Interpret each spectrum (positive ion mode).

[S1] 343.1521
81.070	3	C6H9+
83.049	3	C5H7O+
105.070	2	C8H9+
107.086	2	C8H11+
119.086	2	C9H11+
133.101	2	C10H13+
157.101	2	C12H13+
169.101	2	C13H13+
171.117	2	C13H15+
195.116	2	C15H15+
201.091	3	C13H13O2+
209.133	3	C16H17+
213.091	2	C14H13O2+
223.148	2	C17H19+
225.091	8	C15H13O2+
229.123	2	C15H17O2+
237.128	3	C17H17O+
250.188	3
253.158	2
255.137	2
262.189	5
265.122	2	C18H17O2+ loss of H7NaO3
269.080	6
279.138	2
281.154	3
283.168	2
297.149	4
297.185	3
299.162	26	C17H24NaO3+ loss of CO2
302.141	2
307.134	2
308.157	3
308.192	2
325.143	6
325.181	5
343.152	100	C18H24NaO5+ (precursor)
Result: Likely formula C18H24O5 ([M+Na]+, ion C18H24NaO5+). This ion alone may not settle the call. Confidence 0.80. Elutes at 442 s.

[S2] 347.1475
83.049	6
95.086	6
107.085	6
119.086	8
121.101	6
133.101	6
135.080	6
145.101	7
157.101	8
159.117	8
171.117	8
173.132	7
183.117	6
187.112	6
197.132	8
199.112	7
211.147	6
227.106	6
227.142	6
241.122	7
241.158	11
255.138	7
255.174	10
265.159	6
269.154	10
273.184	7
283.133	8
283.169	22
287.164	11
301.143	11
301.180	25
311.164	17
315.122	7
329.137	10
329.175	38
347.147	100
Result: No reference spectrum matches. No confident formula. Neutral losses: H2O to 329.137, CH4O to 315.122, CH2O2 to 301.143. Low-mass fragments fit 173.132 C13H17+, 171.117 C13H15+, 159.117 C12H15+, 157.101 C12H13+, 145.101 C11H13+, 135.080 C9H11O+, 133.101 C10H13+, 121.101 C9H13+, 119.086 C9H11+, 107.085 C8H11+, 95.086 C7H11+, 83.049 C5H7O+. Elutes at 442 s.

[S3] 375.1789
95.086	3	C7H11+
107.086	4	C8H11+
119.086	3	C9H11+
133.101	4	C10H13+
145.101	4	C11H13+
157.101	5	C12H13+
159.081	4	C11H11O+
159.117	3	C12H15+
171.117	4	C13H15+
183.117	3	C14H15+
185.133	3	C14H17+
209.133	3	C16H17+
213.127	3	C15H17O+
223.148	3	C17H19+
227.143	3	C16H19O+
241.159	3	C17H21O+
251.143	4	C18H19O+
255.139	3	C17H19O2+
269.154	6	C18H21O2+
283.169	6	C19H23O2+ loss of C2H4O4
285.186	3	C19H25O2+ loss of C2H2O4
293.154	3	C20H21O2+ loss of CH6O4
297.149	3	C19H21O3+ loss of C2H6O3
311.163	7	C20H23O3+ loss of CH2O2 + H2O
311.201	3
315.160	5	C19H23O4+ loss of C2H4O2
329.175	12	C20H25O4+ loss of CH2O2
331.187	4
334.169	3
339.158	5	C21H23O4+ loss of 2 H2O
343.114	3
343.153	6	C20H23O5+ loss of CH4O
357.132	3
357.169	16	C21H25O5+ loss of H2O
357.207	5
375.179	100	C21H27O6+ (precursor)
Result: Tentative composition C21H27O6+. Confidence 0.54. Elutes at 443 s.

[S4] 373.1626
107.086	2	C8H11+
119.086	2	C9H11+
121.101	2	C9H13+
143.086	3	C11H11+
145.101	2	C11H13+
147.080	2	C10H11O+
157.101	3	C12H13+
159.117	2	C12H15+
171.080	2	C12H11O+
171.117	2	C13H15+
172.088	2	C12H12O+•
173.133	2	C13H17+
183.117	2	C14H15+
185.096	4	C13H13O+
189.091	2	C12H13O2+
199.112	5	C14H15O+
200.120	3	C14H16O+•
203.107	2	C13H15O2+
209.132	3	C16H17+
239.143	2	C17H19O+
267.173	2
281.153	3	C19H21O2+ loss of H5NaO4
291.174	2
295.170	2
309.149	2
309.185	4
327.024	12
327.158	4
327.196	3
329.172	4	C18H26NaO4+ loss of CO2
332.156	4
337.180	2
341.136	4	C18H22NaO5+ loss of CH4O
355.153	6
355.190	11
373.162	100	C19H26NaO6+ (precursor)
Result: Tentative composition C19H26NaO6+. A better scan would help confirm this. Confidence 0.66. Elutes at 443 s.

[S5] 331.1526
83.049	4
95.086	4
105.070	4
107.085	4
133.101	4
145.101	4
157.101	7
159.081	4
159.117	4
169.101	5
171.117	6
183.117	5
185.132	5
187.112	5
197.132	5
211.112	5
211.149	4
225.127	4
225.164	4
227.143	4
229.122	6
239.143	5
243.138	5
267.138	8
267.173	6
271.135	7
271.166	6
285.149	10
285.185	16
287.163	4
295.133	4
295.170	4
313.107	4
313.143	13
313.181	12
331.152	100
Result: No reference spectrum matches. No confident formula. Neutral losses: H2O to 313.143, CO2 to 287.163, CH2O2 + H2O to 267.138, C6H10O5 to 169.101. Low-mass fragments fit 171.117 C13H15+, 169.101 C13H13+, 159.117 C12H15+, 157.101 C12H13+, 145.101 C11H13+, 133.101 C10H13+, 107.085 C8H11+, 105.070 C8H9+, 95.086 C7H11+, 83.049 C5H7O+. Elutes at 444 s.

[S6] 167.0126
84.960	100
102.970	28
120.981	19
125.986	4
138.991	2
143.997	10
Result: Reads as inorganic or metal-containing ion. Confidence 0.80. Elutes at 444 s.

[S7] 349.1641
83.049	8	C5H7O+
107.085	9	C8H11+
119.086	9	C9H11+
121.101	10	C9H13+
123.081	7	C8H11O+
133.101	11	C10H13+
145.101	12	C11H13+
147.117	7	C11H15+
157.101	8	C12H13+
159.117	10	C12H15+
171.117	12	C13H15+
173.096	8	C12H13O+
173.132	7	C13H17+
185.132	7	C14H17+
187.111	9	C13H15O+
197.133	10	C15H17+
199.111	7	C14H15O+
201.127	11	C14H17O+
225.127	10	C16H17O+
229.122	10	C15H17O2+
243.138	14	C16H19O2+
257.154	12	C17H21O2+ loss of C2H4O4
267.139	7
271.133	12	C17H19O3+ loss of C2H6O3
271.169	8	C18H23O2+ loss of CH2O4
285.148	18	C18H21O3+ loss of CH2O2 + H2O
285.185	18
289.143	10	C17H21O4+ loss of C2H4O2
303.159	24	C18H23O4+ loss of CH2O2
303.195	11
313.144	12	C19H21O4+ loss of 2 H2O
313.180	17
317.139	8	C18H21O5+ loss of CH4O
331.153	27	C19H23O5+ loss of H2O
331.190	27
349.163	100	C19H25O6+ (precursor)
Result: Likely formula C19H24O6 ([M+H]+, ion C19H25O6+). Confidence 0.87. Elutes at 445 s.

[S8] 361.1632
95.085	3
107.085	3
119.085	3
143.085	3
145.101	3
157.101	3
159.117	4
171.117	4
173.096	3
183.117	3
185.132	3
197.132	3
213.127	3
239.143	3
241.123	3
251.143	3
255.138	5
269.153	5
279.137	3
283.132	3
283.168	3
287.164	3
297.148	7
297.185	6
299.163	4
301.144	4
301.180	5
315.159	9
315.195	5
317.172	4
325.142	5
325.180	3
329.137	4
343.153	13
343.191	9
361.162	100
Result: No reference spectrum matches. No confident formula. Neutral losses: H2O to 343.153, 2 H2O to 325.142, CH2O2 to 315.159, CH2O2 + H2O to 297.148. Low-mass fragments fit 171.117 C13H15+, 159.117 C12H15+, 157.101 C12H13+, 145.101 C11H13+, 143.085 C11H11+, 119.085 C9H11+, 107.085 C8H11+, 95.085 C7H11+. Elutes at 447 s.

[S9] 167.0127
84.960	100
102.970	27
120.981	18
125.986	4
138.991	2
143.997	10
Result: Reads as inorganic or metal-containing ion. Confidence 0.80. Elutes at 450 s.

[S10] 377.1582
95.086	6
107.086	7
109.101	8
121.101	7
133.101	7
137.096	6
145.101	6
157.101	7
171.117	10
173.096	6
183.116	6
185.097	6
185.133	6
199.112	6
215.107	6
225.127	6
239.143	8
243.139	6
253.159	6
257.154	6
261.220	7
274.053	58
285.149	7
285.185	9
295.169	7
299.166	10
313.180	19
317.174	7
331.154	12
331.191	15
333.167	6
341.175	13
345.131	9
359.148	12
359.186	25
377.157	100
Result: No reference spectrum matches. No confident formula. Neutral losses: H2O to 359.148, CH2O2 to 331.154. Low-mass fragments fit 171.117 C13H15+, 157.101 C12H13+, 145.101 C11H13+, 137.096 C9H13O+, 133.101 C10H13+, 121.101 C9H13+, 109.101 C8H13+, 107.086 C8H11+, 95.086 C7H11+. Elutes at 452 s.

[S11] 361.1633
107.085	4	C8H11+
119.086	4	C9H11+
121.101	3	C9H13+
133.101	3	C10H13+
143.085	3	C11H11+
145.101	3	C11H13+
157.101	4	C12H13+
159.117	4	C12H15+
171.117	4	C13H15+
183.117	3	C14H15+
185.133	3	C14H17+
189.091	3	C12H13O2+
199.112	3	C14H15O+
209.133	3	C16H17+
211.149	4
241.123	3	C16H17O2+
255.138	4	C17H19O2+
269.154	6	C18H21O2+ loss of C2H4O4
269.190	3
283.134	4
283.169	3	C19H23O2+ loss of CH2O4
285.148	4	C18H21O3+ loss of C2H4O3
297.149	8	C19H21O3+ loss of CH2O2 + H2O
297.185	7
299.163	3
301.143	5	C18H21O4+ loss of C2H4O2
301.180	4
315.159	9	C19H23O4+ loss of CH2O2
315.195	4
317.173	5
325.144	4	C20H21O4+ loss of 2 H2O
325.180	4
329.136	4
343.153	11	C20H23O5+ loss of H2O
343.190	8
361.163	100	C20H25O6+ (precursor)
Result: Likely formula C20H24O6 ([M+H]+, ion C20H25O6+). Confidence 0.82. Elutes at 453 s.

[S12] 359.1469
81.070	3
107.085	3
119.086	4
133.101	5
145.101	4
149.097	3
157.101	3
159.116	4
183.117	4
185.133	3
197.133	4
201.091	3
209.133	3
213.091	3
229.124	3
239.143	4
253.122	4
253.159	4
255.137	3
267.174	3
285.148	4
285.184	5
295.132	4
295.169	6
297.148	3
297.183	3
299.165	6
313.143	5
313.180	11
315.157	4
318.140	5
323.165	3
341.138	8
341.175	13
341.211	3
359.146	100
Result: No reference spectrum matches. No confident formula. Neutral losses: CO2 to 315.157, C2H2O3 to 285.148. Low-mass fragments fit 159.116 C12H15+, 157.101 C12H13+, 145.101 C11H13+, 133.101 C10H13+, 119.086 C9H11+, 107.085 C8H11+, 81.070 C6H9+. Elutes at 454 s.

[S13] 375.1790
93.070	3	C7H9+
95.086	3	C7H11+
107.085	3	C8H11+
119.086	3	C9H11+
131.085	3	C10H11+
133.101	4	C10H13+
145.101	4	C11H13+
159.117	4	C12H15+
171.117	3	C13H15+
175.112	3	C12H15O+
183.117	4	C14H15+
187.112	3	C13H15O+
211.112	3	C15H15O+
239.143	3	C17H19O+
241.123	3	C16H17O2+
267.175	3	C19H23O+
269.154	4	C18H21O2+
283.169	6	C19H23O2+ loss of C2H4O4
293.154	3	C20H21O2+ loss of CH6O4
297.148	3	C19H21O3+ loss of C2H6O3
301.180	3	C19H25O3+ loss of C2H2O3
311.164	8	C20H23O3+ loss of CH2O2 + H2O
311.200	3
313.179	3	C20H25O3+ loss of CH2O3
315.159	6	C19H23O4+ loss of C2H4O2
329.175	9	C20H25O4+ loss of CH2O2
329.211	3
331.186	3
339.159	6	C21H23O4+ loss of 2 H2O
339.197	4
343.114	3
343.152	5
357.132	3
357.169	14	C21H25O5+ loss of H2O
357.207	5
375.179	100	C21H27O6+ (precursor)
Result: Tentative composition C21H27O6+. Confidence 0.54. Elutes at 455 s.

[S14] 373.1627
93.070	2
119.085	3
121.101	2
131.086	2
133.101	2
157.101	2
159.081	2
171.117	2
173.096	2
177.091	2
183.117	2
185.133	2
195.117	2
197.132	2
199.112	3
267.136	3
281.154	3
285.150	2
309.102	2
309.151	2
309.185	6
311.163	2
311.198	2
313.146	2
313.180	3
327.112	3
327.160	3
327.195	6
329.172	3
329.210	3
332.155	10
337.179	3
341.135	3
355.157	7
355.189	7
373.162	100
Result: Tentative composition C19H26NaO6+. This ion alone may not settle the call. Elutes at 455 s.

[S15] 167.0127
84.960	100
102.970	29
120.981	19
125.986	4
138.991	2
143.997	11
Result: Reads as inorganic or metal-containing ion. Confidence 0.80. Elutes at 456 s.

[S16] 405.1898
95.086	4	C7H11+
107.086	5	C8H11+
109.065	5	C7H9O+
119.086	7	C9H11+
133.102	7	C10H13+
135.081	4	C9H11O+
145.101	5	C11H13+
149.097	6	C10H13O+
157.101	6	C12H13+
161.097	6	C11H13O+
171.117	6	C13H15+
177.091	4	C11H13O2+
185.132	5	C14H17+
197.133	6	C15H17+
217.123	5	C14H17O2+
239.144	6
281.155	6
283.170	4	C19H23O2+
295.169	6	C20H23O2+
309.149	5	C20H21O3+ loss of C2H8O4
313.180	5	C20H25O3+ loss of C2H4O4
317.174	6	C19H25O4+ loss of C3H4O3
323.166	7
323.203	6
327.161	4
341.176	11	C21H25O4+ loss of CH2O2 + H2O
341.213	7
345.170	5	C20H25O5+ loss of C2H4O2
359.188	7
361.200	9	C21H29O5+ loss of CO2
369.171	9
369.208	7
373.164	9	C21H25O6+ loss of CH4O
387.176	18
387.219	10
405.191	100	C22H29O7+ (precursor)
Result: The ion is C22H29O7+. Confidence 0.94. Elutes at 459 s.

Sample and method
Source given for the study: environmental samples
Mass spectrometer: Q Exactive
Material: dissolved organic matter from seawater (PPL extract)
Setting: oxycline
Method: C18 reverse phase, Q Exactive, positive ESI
Extract: solid phase extraction (PPL), methanol
Study: Lab ETNP 2017 and 2018
